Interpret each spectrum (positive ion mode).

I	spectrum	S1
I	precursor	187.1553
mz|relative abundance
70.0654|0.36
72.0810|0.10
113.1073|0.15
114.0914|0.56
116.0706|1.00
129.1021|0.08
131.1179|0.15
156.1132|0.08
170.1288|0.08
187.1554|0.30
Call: Ion C8H19N4O+, likely [M+H]+ of C8H18N4O; structure open. Class: Carboxylic acids and derivatives. This scan alone may not settle the call. Confidence 0.89. tR 1.3 min.
Candidates for C8H18N4O [M+H]+, with the chance of each: CN=C(N)NCCCCNC(C)=O (in silico), p=0.11 | none of these, p=0.89
Assigned peaks: m/z 187.1554 C8H19N4O+ (precursor) | m/z 170.1288 C8H16N3O+ | m/z 156.1132 C7H14N3O+ | m/z 131.1179 C6H15N2O+ | m/z 129.1021 C6H13N2O+ | m/z 114.0914 C6H12NO+ | m/z 113.1073 C6H13N2+ | m/z 72.0810 C4H10N+ | m/z 70.0654 C4H8N+

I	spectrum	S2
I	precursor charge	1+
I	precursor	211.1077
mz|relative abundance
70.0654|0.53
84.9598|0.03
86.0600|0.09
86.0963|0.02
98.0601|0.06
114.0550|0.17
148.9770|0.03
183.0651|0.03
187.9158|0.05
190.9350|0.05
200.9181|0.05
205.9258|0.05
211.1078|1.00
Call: [M+H]+ of C10H14N2O3; a weak lead is Cyclic-Pro-hyp, O=C1C2CC(O)CN2C(=O)C2CCCN12 or something close to it. Class: Carboxylic acids and derivatives. Confidence 0.52. tR 6.0 min.
Candidates for C10H14N2O3 [M+H]+, with the chance of each: Cyclic-Pro-hyp, O=C1C2CC(O)CN2C(=O)C2CCCN12, p=0.52 | C=CCC1C(=O)N2CCCC2C(=O)N1O, p=0.06 | none of these, p=0.42
Assigned peaks: m/z 211.1078 C10H15N2O3+ (precursor) | m/z 114.0550 C5H8NO2+ | m/z 98.0601 C5H8NO+ | m/z 86.0963 C5H12N+ | m/z 86.0600 C4H8NO+ | m/z 70.0654 C4H8N+

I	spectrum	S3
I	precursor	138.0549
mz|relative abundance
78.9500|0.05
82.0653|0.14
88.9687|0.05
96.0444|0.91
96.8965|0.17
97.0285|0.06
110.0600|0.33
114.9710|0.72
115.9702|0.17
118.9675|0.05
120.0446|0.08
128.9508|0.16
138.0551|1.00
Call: Best ion formula, uncertain: C7H8NO2+. May be an in-source fragment. Confidence 0.80. tR 6.6 min.
Assigned peaks: m/z 138.0551 C7H8NO2+ (precursor) | m/z 120.0446 C7H6NO+ | m/z 110.0600 C6H8NO+ | m/z 97.0285 C5H5O2+ | m/z 96.0444 C5H6NO+ | m/z 82.0653 C5H8N+

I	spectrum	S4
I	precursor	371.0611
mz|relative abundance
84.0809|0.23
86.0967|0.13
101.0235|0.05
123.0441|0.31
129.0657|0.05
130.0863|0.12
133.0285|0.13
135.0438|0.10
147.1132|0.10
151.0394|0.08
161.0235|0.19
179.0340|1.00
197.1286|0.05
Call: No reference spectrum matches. Formula candidates: C12H17N2NaO8P+, score 0.08. Fragments with one fitting formula: 147.1132 C6H15N2O2+, 130.0863 C6H12NO2+, 123.0441 C7H7O2+, 86.0967 C5H12N+, 84.0809 C5H10N+. tR 6.7 min.

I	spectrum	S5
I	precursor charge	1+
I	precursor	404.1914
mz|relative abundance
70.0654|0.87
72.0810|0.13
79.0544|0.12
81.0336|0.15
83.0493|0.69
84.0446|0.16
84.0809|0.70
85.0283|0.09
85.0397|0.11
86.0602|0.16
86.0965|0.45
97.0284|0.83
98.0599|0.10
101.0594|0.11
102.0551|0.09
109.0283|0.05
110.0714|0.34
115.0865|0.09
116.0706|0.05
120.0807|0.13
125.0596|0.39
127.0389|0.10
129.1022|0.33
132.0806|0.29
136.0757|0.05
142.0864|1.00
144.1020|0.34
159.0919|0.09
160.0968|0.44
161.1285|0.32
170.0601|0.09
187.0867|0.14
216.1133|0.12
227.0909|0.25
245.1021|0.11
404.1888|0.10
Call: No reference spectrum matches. Formula candidates: C19H26N5O5+, score 0.12. Fragments with one fitting formula: 161.1285 C7H17N2O2+, 160.0968 C7H14NO3+, 159.0919 C10H11N2+, 144.1020 C7H14NO2+, 142.0864 C7H12NO2+, 132.0806 C9H10N+, 129.1022 C6H13N2O+, 127.0389 C6H7O3+, 125.0596 C7H9O2+, 120.0807 C8H10N+, 116.0706 C5H10NO2+, 115.0865 C5H11N2O+, 110.0714 C5H8N3+, 109.0283 C6H5O2+, 102.0551 C4H8NO2+, 101.0594 C5H9O2+, 98.0599 C5H8NO+, 97.0284 C5H5O2+, 86.0965 C5H12N+, 86.0602 C4H8NO+, 85.0397 C3H5N2O+, 85.0283 C4H5O2+, 84.0809 C5H10N+, 84.0446 C4H6NO+, 83.0493 C5H7O+, 81.0336 C5H5O+, 79.0544 C6H7+, 72.0810 C4H10N+, 70.0654 C4H8N+. tR 7.5 min.

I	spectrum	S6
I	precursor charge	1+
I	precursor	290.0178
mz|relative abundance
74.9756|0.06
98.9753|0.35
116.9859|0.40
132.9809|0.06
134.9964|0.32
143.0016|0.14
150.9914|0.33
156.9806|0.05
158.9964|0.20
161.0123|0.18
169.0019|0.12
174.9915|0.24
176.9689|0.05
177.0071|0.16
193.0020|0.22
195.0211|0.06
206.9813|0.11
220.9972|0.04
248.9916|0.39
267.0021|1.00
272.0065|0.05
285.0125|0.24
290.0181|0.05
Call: Likely metal adduct ion. Confidence 0.70. tR 8.0 min.

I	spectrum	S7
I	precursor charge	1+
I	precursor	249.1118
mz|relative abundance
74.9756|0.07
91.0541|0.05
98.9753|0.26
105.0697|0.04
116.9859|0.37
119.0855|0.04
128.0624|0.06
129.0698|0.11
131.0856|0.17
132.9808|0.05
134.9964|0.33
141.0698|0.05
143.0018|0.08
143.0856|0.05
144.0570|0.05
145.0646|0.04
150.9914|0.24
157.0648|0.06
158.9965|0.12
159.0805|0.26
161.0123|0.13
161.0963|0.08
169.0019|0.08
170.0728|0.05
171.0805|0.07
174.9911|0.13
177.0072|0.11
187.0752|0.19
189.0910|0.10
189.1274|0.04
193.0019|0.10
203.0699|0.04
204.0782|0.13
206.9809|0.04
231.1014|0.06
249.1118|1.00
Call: Best ion formula, uncertain: C14H17O4+. tR 8.7 min.

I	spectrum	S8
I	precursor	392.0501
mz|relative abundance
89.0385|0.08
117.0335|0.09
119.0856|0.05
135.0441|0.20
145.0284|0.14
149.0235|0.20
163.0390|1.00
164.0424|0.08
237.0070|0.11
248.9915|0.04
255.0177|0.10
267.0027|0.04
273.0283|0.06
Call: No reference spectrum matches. No formula scored well. Fragments with one fitting formula: 89.0385 C7H5+. tR 9.2 min.

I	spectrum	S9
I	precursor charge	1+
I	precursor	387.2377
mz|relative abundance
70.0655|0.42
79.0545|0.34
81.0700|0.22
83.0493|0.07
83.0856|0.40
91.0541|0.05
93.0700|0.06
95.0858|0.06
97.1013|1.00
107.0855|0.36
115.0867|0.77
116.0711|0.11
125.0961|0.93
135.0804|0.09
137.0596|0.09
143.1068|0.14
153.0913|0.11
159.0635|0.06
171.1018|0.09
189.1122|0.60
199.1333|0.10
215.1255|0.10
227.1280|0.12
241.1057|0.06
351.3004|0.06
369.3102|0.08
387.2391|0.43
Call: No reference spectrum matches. No formula scored well. Fragments with one fitting formula: 171.1018 C9H15O3+, 153.0913 C9H13O2+, 143.1068 C8H15O2+, 135.0804 C9H11O+, 125.0961 C8H13O+, 116.0711 C5H10NO2+, 115.0867 C5H11N2O+, 107.0855 C8H11+, 97.1013 C7H13+, 95.0858 C7H11+, 93.0700 C7H9+, 91.0541 C7H7+, 83.0856 C6H11+, 83.0493 C5H7O+, 81.0700 C6H9+, 79.0545 C6H7+, 70.0655 C4H8N+. tR 9.9 min.

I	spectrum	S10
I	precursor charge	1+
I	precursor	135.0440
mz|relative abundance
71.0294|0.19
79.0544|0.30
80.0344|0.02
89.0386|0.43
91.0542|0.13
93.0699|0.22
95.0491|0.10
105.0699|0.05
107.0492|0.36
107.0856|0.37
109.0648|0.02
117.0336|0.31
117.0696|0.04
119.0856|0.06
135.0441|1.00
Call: Ion C8H7O2+, likely [M+H]+ of C8H6O2; structure open. Confidence 0.82. tR 10.1 min.
Candidates for C8H6O2 [M+H]+, with the chance of each: Phthalide, O=C1OCc2ccccc21, p=0.05 | cycloocta-2,5,7-triene-1,4-dione, O=c1ccccc(=O)cc1, p=0.05 | 4H-1-benzofuran-2-one, O=C1C=C2CC=CC=C2O1, p=0.04 | Phthalaldehyde, O=Cc1ccccc1C=O, p=0.03 | none of these, p=0.83
Assigned peaks: m/z 135.0441 C8H7O2+ (precursor) | m/z 117.0336 C8H5O+ | m/z 107.0492 C7H7O+ | m/z 91.0542 C7H7+ | m/z 89.0386 C7H5+ | m/z 79.0544 C6H7+

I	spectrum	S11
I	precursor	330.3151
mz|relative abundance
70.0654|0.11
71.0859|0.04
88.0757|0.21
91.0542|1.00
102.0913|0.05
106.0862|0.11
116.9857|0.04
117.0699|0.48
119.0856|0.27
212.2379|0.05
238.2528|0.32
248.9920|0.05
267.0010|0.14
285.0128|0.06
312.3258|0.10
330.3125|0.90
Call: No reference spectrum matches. Formula candidates: C23H40N+, score 0.74. Under C23H40N+: fragment formulas: 238.2528 C16H32N+, 212.2379 C14H30N+, 119.0856 C9H11+, 117.0699 C9H9+, 91.0542 C7H7+, 71.0859 C5H11+, 70.0654 C4H8N+. tR 10.5 min.

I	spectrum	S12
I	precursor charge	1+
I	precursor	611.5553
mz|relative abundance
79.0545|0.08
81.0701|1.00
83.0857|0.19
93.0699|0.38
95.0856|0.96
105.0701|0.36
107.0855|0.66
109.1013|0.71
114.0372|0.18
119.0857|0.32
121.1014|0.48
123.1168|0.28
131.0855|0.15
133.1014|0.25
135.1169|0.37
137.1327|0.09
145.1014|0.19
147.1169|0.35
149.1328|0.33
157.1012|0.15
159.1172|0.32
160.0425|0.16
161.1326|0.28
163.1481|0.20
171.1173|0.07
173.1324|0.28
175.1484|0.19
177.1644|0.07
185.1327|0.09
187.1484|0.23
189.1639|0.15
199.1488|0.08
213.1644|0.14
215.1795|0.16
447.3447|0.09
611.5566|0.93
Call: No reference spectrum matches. Formula candidates: C45H71+, score 0.78. Under C45H71+: peaks explained: 215.1795 C16H23+, 213.1644 C16H21+, 199.1488 C15H19+, 189.1639 C14H21+, 187.1484 C14H19+, 185.1327 C14H17+, 177.1644 C13H21+, 175.1484 C13H19+, 173.1324 C13H17+, 171.1173 C13H15+, 163.1481 C12H19+, 161.1326 C12H17+, 159.1172 C12H15+, 157.1012 C12H13+, 149.1328 C11H17+, 147.1169 C11H15+, 145.1014 C11H13+, 137.1327 C10H17+, 135.1169 C10H15+, 133.1014 C10H13+, 131.0855 C10H11+, 123.1168 C9H15+, 121.1014 C9H13+, 119.0857 C9H11+, 109.1013 C8H13+, 107.0855 C8H11+, 105.0701 C8H9+, 95.0856 C7H11+, 93.0699 C7H9+, 83.0857 C6H11+, 81.0701 C6H9+, 79.0545 C6H7+. tR 14.2 min.

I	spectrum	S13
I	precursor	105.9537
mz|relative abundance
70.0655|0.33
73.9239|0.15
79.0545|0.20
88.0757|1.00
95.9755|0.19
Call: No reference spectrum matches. No formula scored well. tR 14.3 min.

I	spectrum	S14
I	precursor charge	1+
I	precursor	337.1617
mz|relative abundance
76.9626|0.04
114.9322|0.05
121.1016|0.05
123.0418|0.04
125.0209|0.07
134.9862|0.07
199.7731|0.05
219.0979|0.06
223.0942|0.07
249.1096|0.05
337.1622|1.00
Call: Best ion formula, uncertain: C16H26NaO6+. Confidence 0.72. tR 14.8 min.
Assigned peaks: m/z 337.1622 C16H26NaO6+ (precursor) | m/z 249.1096 C12H18NaO4+ | m/z 223.0942 C10H16NaO4+ | m/z 125.0209 C4H6NaO3+ | m/z 123.0418 C5H8NaO2+ | m/z 121.1016 C9H13+

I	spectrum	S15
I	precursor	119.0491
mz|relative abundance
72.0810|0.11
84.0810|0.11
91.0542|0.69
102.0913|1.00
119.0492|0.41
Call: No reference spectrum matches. No formula scored well. Mass differences fit CO to 91.0542. Fragments with one fitting formula: 91.0542 C7H7+, 84.0810 C5H10N+, 72.0810 C4H10N+. tR 15.6 min.

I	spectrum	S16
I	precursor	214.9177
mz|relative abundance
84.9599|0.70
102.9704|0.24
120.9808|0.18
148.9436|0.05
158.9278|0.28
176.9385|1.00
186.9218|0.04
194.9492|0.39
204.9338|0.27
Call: Likely inorganic or metal-containing ion. Confidence 0.80. tR 15.8 min.

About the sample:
Mass spectrometer: Q Exactive
Run details: run type: pooled QC; method: Scherzo column, positive ESI, Q Exactive
Dataset: Tomato Endophyte Positive Mode
Accession: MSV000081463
